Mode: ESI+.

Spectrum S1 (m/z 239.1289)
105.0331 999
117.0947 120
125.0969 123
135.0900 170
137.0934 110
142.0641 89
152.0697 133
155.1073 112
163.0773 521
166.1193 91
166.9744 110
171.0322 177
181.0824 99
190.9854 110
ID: Ion formula C13H19O4+; adduct and structure open. A better scan would help confirm this. Much of the strong signal is not assigned to this ion. Observed at 246 s.

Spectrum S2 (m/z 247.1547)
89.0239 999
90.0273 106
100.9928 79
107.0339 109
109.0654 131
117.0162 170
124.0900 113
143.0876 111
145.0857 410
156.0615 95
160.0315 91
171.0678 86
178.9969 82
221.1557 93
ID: Ion C12H23O5+, likely [M+H]+ of C12H22O5; structure open. Observed at 246 s.
Peaks: 145.0857: C7H13O3+ | 109.0654: C7H9O+ | 107.0339: C3H7O4+ | 89.0239: C3H5O3+
Ranked candidates for C12H22O5 [M+H]+: 0.20 butyl 2-(2-butoxy-2-oxoethoxy)acetate, CCCCOC(=O)COCC(=O)OCCCC | 0.13 dibutyl (s)-malate, CCCCOC(=O)CC(O)C(=O)OCCCC | 0.67 not listed

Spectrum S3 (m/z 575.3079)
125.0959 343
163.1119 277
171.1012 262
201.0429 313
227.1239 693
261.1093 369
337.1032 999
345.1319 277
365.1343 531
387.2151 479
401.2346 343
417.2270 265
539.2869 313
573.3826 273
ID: Ion formula C28H47O12+; adduct and structure open. A better scan would help confirm this. Much of the strong signal is not assigned to this ion. Observed at 246 s.

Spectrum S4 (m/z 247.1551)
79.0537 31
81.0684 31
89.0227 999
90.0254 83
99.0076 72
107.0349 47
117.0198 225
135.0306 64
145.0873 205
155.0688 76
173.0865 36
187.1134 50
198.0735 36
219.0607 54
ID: Ion C12H23O5+, likely [M+H]+ of C12H22O5; structure open. A better scan would help confirm this. Observed at 247 s.
Peaks: 99.0076: C4H3O3+ | 89.0227: C3H5O3+
Ranked candidates for C12H22O5 [M+H]+: 0.31 butyl 2-(2-butoxy-2-oxoethoxy)acetate, CCCCOC(=O)COCC(=O)OCCCC | 0.16 dibutyl (s)-malate, CCCCOC(=O)CC(O)C(=O)OCCCC | 0.53 not listed

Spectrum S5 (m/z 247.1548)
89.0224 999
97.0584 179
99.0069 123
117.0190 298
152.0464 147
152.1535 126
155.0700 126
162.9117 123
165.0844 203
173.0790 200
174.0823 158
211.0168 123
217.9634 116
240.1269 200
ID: Ion C12H23O5+, likely [M+H]+ of C12H22O5; structure open. Much of the strong signal is not assigned to this ion. Observed at 249 s.

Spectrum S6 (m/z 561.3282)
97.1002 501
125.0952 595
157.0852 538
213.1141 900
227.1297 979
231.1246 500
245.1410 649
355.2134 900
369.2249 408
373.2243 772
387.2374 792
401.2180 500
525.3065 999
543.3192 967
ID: Tentative composition C28H49O11+. Observed at 250 s.
Peaks: 543.3192: C28H47O10+ (loss of H2O) | 525.3065: C28H45O9+ (loss of 2 H2O) | 401.2180: C20H33O8+ | 387.2374: C20H35O7+ | 369.2249: C20H33O6+ | 355.2134: C19H31O6+ | 157.0852: C8H13O3+ | 125.0952: C8H13O+ | 97.1002: C7H13+

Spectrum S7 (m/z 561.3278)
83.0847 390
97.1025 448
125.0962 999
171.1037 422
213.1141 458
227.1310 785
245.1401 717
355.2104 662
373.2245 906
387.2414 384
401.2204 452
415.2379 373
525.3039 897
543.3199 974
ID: Ion formula C28H49O11+; adduct and structure open. A better scan would help confirm this. Observed at 251 s.

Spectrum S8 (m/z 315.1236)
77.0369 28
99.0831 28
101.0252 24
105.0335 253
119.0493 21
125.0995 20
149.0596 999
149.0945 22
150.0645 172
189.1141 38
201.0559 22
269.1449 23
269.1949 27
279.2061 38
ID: Tentatively Diethylene glycol dibenzoate, O=C(OCCOCCOC(=O)c1ccccc1)c1ccccc1 or a related isomer (C18H18O5, [M+H]+). A better scan would help confirm this. Observed at 252 s.
Peaks: 149.0596: C9H9O2+ | 105.0335: C7H5O+
Ranked candidates for C18H18O5 [M+H]+: 0.46 Diethylene glycol dibenzoate, O=C(OCCOCCOC(=O)c1ccccc1)c1ccccc1 | 0.54 not listed

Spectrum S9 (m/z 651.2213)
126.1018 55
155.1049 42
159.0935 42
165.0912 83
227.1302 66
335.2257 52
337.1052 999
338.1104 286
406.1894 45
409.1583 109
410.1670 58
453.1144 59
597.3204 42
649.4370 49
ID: Tentative composition C36H36NaO10+. Observed at 252 s.
Peaks: 453.1144: C22H22NaO9+ | 409.1583: C29H22NaO+ | 165.0912: C10H13O2+ | 155.1049: C7H16NaO2+

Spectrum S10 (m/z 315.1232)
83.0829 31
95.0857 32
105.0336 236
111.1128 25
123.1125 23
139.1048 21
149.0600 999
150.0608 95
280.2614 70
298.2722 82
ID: Likely Diethylene glycol dibenzoate, O=C(OCCOCCOC(=O)c1ccccc1)c1ccccc1 or a close isomer (C18H18O5, [M+H]+). A better scan would help confirm this. Observed at 252 s.
Peaks: 149.0600: C9H9O2+ | 105.0336: C7H5O+
Ranked candidates for C18H18O5 [M+H]+: 0.47 Diethylene glycol dibenzoate, O=C(OCCOCCOC(=O)c1ccccc1)c1ccccc1 | 0.53 not listed

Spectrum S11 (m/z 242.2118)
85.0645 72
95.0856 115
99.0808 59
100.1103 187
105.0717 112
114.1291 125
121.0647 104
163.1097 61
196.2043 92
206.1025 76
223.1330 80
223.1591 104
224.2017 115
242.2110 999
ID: Ion C14H28NO2+, likely [M+H]+ of C14H27NO2; structure open. Observed at 253 s.

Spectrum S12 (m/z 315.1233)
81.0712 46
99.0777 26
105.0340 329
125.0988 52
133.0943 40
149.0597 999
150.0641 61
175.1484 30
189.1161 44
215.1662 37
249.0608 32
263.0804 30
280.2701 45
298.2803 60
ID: Likely Diethylene glycol dibenzoate, O=C(OCCOCCOC(=O)c1ccccc1)c1ccccc1 or a close isomer (C18H18O5, [M+H]+). A better scan would help confirm this. Observed at 254 s.
Peaks: 149.0597: C9H9O2+ | 105.0340: C7H5O+
Ranked candidates for C18H18O5 [M+H]+: 0.47 Diethylene glycol dibenzoate, O=C(OCCOCCOC(=O)c1ccccc1)c1ccccc1 | 0.53 not listed

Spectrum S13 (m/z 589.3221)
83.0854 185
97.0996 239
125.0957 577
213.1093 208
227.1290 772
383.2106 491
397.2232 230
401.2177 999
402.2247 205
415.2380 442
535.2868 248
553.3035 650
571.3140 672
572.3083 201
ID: Tentative composition C29H49O12+. Observed at 254 s.
Peaks: 571.3140: C29H47O11+ (loss of H2O) | 553.3035: C29H45O10+ (loss of 2 H2O) | 535.2868: C29H43O9+ (loss of 3 H2O) | 402.2247: C20H34O8+• | 401.2177: C20H33O8+ | 397.2232: C21H33O7+ | 227.1290: C12H19O4+ | 125.0957: C8H13O+ | 83.0854: C6H11+

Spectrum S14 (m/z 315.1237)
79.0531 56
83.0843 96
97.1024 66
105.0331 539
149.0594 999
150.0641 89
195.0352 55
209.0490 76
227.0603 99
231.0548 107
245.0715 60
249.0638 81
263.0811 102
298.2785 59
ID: [M+H]+ of C18H18O5; best candidate, uncertain: Diethylene glycol dibenzoate, O=C(OCCOCCOC(=O)c1ccccc1)c1ccccc1. Observed at 255 s.
Peaks: 149.0594: C9H9O2+ | 105.0331: C7H5O+
Ranked candidates for C18H18O5 [M+H]+: 0.52 Diethylene glycol dibenzoate, O=C(OCCOCCOC(=O)c1ccccc1)c1ccccc1 | 0.48 not listed

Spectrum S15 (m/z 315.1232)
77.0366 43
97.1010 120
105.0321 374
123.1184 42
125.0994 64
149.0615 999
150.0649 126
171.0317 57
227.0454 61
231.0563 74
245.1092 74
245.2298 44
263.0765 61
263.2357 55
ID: Ion formula C18H19O5+; adduct and structure open. Much of the strong signal is not assigned to this ion. Observed at 256 s.

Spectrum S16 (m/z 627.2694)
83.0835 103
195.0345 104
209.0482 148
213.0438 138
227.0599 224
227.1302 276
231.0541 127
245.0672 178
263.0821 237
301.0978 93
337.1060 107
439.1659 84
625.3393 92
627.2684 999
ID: Formula: undetermined. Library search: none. Observed at 256 s.

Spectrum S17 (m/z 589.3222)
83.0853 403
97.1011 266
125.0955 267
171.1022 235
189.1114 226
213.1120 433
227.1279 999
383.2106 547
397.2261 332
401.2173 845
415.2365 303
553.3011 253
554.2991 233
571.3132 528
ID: Tentative composition C29H49O12+. Observed at 257 s.
Peaks: 571.3132: C29H47O11+ (loss of H2O) | 553.3011: C29H45O10+ (loss of 2 H2O) | 401.2173: C20H33O8+ | 227.1279: C12H19O4+ | 213.1120: C11H17O4+ | 189.1114: C9H17O4+ | 171.1022: C9H15O3+ | 125.0955: C8H13O+ | 97.1011: C7H13+ | 83.0853: C6H11+

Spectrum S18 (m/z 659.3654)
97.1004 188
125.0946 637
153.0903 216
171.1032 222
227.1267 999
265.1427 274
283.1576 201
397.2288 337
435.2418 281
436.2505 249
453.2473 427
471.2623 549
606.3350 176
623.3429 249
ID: Tentative composition C33H55O13+. A better scan would help confirm this. Observed at 258 s.

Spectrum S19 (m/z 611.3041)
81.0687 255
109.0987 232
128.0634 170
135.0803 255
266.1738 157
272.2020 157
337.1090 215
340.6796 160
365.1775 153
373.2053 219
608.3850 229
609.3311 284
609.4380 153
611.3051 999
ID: Tentative composition C29H48NaO12+. Another ion of the same compound would help confirm this. Observed at 258 s.

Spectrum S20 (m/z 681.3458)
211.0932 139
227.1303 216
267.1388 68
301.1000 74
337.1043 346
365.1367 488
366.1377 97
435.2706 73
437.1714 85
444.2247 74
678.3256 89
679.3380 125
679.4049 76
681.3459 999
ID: Tentative composition C33H54NaO13+. Another ion of the same compound would help confirm this. Observed at 258 s.
Peaks: 681.3459: C33H54NaO13+ precursor | 435.2706: C23H40NaO6+ | 267.1388: C18H19O2+ | 211.0932: C9H16NaO4+

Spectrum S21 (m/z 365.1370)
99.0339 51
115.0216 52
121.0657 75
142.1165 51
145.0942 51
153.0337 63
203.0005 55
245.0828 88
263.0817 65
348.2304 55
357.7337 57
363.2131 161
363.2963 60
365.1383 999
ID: Tentative composition C20H22NaO5+. A better scan would help confirm this. Observed at 259 s.

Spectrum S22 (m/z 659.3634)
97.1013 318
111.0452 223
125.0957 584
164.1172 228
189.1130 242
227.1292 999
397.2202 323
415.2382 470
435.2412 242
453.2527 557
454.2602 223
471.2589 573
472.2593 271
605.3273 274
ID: Tentative composition C33H55O13+. A better scan would help confirm this. Observed at 259 s.

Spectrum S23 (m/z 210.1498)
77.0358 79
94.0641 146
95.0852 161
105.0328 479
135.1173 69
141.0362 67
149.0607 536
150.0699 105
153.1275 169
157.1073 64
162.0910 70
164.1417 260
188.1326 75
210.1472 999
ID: Tentative composition C12H20NO2+. Observed at 259 s.

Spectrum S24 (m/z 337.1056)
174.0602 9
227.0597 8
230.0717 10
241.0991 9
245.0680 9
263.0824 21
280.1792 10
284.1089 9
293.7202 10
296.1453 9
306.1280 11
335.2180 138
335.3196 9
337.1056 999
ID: Tentative composition C18H18NaO5+. Another ion of the same compound would help confirm this. Observed at 260 s.

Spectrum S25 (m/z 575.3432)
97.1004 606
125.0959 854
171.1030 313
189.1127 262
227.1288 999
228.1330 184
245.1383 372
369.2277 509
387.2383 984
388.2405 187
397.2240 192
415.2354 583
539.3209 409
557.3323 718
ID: Tentative composition C29H51O11+. Observed at 261 s.
Peaks: 557.3323: C29H49O10+ (loss of H2O) | 539.3209: C29H47O9+ (loss of 2 H2O) | 397.2240: C21H33O7+ | 387.2383: C20H35O7+ | 369.2277: C20H33O6+ | 245.1383: C12H21O5+ | 227.1288: C12H19O4+ | 189.1127: C9H17O4+ | 125.0959: C8H13O+ | 97.1004: C7H13+

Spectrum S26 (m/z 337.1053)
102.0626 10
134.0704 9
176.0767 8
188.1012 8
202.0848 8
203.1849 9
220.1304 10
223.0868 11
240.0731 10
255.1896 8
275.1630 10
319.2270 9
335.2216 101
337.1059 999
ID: Low-mass fragments fit 134.0704 C7H8N3+. Formula: undetermined. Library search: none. Observed at 262 s.

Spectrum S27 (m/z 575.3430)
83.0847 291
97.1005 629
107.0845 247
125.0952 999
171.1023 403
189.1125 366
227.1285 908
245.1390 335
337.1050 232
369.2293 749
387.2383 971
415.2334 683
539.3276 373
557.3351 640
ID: Tentative composition C29H51O11+. Observed at 262 s.
Peaks: 557.3351: C29H49O10+ (loss of H2O) | 415.2334: C21H35O8+ | 387.2383: C20H35O7+ | 245.1390: C12H21O5+ | 227.1285: C12H19O4+ | 189.1125: C9H17O4+ | 171.1023: C9H15O3+ | 125.0952: C8H13O+ | 107.0845: C8H11+ | 97.1005: C7H13+ | 83.0847: C6H11+

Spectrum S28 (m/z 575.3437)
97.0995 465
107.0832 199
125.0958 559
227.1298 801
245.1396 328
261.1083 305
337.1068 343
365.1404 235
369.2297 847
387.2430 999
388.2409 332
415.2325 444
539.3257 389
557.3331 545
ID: Tentative composition C29H51O11+. A better scan would help confirm this. Observed at 263 s.

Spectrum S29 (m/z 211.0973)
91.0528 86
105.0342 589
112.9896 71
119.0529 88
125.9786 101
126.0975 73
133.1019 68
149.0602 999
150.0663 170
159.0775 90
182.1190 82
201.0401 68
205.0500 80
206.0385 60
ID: [M+H]+ of C11H14O4, probably 2-(2-Hydroxyethoxy)ethyl benzoate, O=C(OCCOCCO)c1ccccc1. Likely class: Benzene and substituted derivatives. A better scan would help confirm this. Observed at 265 s.
Peaks: 149.0602: C9H9O2+ (*CCOC(=O)c1ccccc1) | 133.1019: C10H13+ (loss of CH2O4) | 105.0342: C7H5O+ benzoyl
Ranked candidates for C11H14O4 [M+H]+: 0.75 2-(2-Hydroxyethoxy)ethyl benzoate, O=C(OCCOCCO)c1ccccc1 | 0.25 not listed

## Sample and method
Source: Homo sapiens
Mass spectrometer: maXis
Preparation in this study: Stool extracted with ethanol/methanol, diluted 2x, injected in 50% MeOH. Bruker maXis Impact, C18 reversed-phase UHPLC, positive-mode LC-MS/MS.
Extract: 90% EtOH
Material: stool
Treatment: antibiotic use within <1 month
Clinical group: born by C-section
Title: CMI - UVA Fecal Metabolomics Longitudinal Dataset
